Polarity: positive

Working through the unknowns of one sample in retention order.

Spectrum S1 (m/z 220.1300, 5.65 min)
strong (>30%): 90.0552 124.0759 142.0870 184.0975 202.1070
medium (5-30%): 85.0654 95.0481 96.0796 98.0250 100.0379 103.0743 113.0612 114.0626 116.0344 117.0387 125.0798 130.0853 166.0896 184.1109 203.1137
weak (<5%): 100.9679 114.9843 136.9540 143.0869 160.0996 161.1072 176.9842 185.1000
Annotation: Low-mass fragments fit 98.0250 C4H4NO2+, 90.0552 C3H8NO2+. No formula scored well. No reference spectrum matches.

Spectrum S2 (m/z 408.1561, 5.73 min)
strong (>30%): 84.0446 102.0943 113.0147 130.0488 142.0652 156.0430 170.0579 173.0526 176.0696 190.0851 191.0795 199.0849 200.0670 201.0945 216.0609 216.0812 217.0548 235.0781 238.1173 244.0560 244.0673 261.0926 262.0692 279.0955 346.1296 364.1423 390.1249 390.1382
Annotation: Mass differences fit C12H20O10 to 84.0446. Formula candidates: C20H21F3N3O3+ (score 0.12, explains 91%). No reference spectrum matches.

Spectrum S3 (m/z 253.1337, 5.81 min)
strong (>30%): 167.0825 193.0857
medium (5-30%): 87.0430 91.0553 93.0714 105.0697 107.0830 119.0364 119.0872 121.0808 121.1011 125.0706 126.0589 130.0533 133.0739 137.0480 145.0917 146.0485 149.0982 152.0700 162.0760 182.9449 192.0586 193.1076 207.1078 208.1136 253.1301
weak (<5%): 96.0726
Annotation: Low-mass fragments fit 93.0714 C7H9+. No formula scored well. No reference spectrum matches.

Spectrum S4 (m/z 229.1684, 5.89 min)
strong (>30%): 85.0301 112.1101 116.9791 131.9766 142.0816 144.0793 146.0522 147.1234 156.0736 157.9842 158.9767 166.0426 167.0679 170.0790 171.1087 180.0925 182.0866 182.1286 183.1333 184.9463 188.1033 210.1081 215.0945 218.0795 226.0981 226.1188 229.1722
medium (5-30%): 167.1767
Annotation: No formula scored well. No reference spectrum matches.

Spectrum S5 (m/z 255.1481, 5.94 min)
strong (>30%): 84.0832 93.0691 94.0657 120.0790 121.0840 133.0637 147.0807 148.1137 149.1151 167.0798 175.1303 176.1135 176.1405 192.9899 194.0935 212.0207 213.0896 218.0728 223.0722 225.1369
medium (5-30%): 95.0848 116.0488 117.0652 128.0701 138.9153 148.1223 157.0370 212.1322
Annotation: Mass differences fit CH2O to 225.1369. Low-mass fragments fit 94.0657 C6H8N+. Formula candidates: C11H19N4O3+ (score 0.13, explains 66%). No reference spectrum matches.

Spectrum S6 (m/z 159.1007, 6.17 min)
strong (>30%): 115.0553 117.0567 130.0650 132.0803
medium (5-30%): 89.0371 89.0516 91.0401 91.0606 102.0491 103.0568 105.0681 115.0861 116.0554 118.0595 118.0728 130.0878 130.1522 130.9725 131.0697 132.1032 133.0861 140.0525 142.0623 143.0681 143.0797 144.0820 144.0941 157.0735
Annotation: Mass differences fit 3 H2O to 105.0681. Low-mass fragments fit 115.0861 C5H11N2O+. No formula scored well. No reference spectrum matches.

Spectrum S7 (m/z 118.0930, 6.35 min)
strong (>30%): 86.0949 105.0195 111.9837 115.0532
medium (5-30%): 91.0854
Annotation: No formula scored well. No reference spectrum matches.

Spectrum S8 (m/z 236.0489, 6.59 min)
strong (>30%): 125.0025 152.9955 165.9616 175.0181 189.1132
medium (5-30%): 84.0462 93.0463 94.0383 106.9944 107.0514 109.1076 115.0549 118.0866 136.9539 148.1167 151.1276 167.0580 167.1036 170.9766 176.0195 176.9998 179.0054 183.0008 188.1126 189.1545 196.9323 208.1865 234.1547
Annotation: Low-mass fragments fit 84.0462 C4H6NO+. No formula scored well. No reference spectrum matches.

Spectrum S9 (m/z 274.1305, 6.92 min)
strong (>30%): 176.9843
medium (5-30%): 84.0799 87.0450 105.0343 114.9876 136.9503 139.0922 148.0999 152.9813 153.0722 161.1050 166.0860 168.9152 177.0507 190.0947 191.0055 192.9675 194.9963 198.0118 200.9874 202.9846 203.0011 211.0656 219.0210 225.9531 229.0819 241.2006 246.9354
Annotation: Low-mass fragments fit 87.0450 C4H7O2+, 84.0799 C5H10N+. No formula scored well. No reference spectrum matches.

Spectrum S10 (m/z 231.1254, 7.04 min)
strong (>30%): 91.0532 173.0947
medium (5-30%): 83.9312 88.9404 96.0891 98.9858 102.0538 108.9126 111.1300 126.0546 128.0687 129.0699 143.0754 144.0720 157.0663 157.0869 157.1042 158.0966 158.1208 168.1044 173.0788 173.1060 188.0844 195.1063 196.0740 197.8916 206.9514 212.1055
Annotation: Formula candidates: C12H15N4O+ (score 0.13, explains 51%). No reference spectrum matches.

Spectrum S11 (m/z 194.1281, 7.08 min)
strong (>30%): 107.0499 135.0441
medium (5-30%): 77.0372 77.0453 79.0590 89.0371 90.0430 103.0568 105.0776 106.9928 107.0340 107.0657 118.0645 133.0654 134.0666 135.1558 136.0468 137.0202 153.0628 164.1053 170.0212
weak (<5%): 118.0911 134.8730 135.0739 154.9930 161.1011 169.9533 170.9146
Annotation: Ion formula probably C10H16N3O+. This spectrum alone may not be enough to confirm it.

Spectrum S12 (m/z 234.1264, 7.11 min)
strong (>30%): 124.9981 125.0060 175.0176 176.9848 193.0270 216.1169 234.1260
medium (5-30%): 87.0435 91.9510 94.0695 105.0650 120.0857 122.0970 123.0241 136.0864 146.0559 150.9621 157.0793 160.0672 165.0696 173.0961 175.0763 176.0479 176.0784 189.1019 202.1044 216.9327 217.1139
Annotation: Mass differences fit CH3NO to 189.1019. Low-mass fragments fit 122.0970 C8H12N+, 87.0435 C4H7O2+. No formula scored well. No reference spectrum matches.

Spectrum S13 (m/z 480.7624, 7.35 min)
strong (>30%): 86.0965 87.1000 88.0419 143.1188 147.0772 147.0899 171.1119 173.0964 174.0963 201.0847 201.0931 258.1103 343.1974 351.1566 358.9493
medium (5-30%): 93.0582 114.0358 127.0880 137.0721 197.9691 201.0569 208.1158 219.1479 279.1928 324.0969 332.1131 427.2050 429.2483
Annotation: Low-mass fragments fit 86.0965 C5H12N+. No formula scored well. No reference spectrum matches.

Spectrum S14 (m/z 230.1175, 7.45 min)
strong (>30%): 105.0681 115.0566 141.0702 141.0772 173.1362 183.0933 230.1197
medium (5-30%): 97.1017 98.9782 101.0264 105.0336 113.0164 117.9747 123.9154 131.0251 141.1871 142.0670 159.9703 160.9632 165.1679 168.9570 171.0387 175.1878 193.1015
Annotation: Low-mass fragments fit 97.1017 C7H13+. No formula scored well. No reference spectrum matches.

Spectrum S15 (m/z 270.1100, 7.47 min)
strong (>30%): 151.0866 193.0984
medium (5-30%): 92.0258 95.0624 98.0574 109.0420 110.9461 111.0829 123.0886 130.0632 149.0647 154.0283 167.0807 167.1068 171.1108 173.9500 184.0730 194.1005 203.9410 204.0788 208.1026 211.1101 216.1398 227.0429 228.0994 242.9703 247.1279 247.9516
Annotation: Mass differences fit C2H2O to 228.0994. Formula candidates: C11H16N3O5+ (score 0.19, explains 55%). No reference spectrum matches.

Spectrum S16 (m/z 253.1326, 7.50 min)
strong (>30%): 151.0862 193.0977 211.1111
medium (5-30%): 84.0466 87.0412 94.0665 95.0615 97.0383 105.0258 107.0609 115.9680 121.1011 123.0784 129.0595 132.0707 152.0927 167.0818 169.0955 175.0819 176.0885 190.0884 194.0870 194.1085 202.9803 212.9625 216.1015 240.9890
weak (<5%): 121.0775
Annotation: Mass differences fit C6H6 to 175.0819. Low-mass fragments fit 95.0615 C5H7N2+, 94.0665 C6H8N+. No formula scored well. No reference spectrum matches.

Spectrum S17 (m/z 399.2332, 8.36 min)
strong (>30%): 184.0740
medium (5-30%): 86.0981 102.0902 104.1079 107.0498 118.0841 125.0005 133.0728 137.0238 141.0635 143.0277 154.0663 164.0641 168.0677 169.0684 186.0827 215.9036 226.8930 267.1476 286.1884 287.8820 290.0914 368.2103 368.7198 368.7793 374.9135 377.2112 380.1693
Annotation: Low-mass fragments fit 104.1079 C5H14NO+, 86.0981 C5H12N+. No formula scored well. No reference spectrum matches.

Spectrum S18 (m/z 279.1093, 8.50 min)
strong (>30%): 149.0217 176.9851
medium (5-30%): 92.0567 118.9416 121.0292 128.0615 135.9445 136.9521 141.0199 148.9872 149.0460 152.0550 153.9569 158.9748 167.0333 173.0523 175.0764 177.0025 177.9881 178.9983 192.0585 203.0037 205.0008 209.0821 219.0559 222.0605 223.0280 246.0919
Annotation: No formula scored well. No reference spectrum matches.

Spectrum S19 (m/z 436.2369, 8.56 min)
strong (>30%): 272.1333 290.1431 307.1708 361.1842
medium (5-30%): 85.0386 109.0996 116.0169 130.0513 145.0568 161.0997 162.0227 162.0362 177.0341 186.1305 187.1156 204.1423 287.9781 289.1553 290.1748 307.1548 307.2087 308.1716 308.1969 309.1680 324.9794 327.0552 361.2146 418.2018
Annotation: Mass differences fit C6H10O4 to 290.1748. Low-mass fragments fit 85.0386 C3H5N2O+. No formula scored well. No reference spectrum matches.
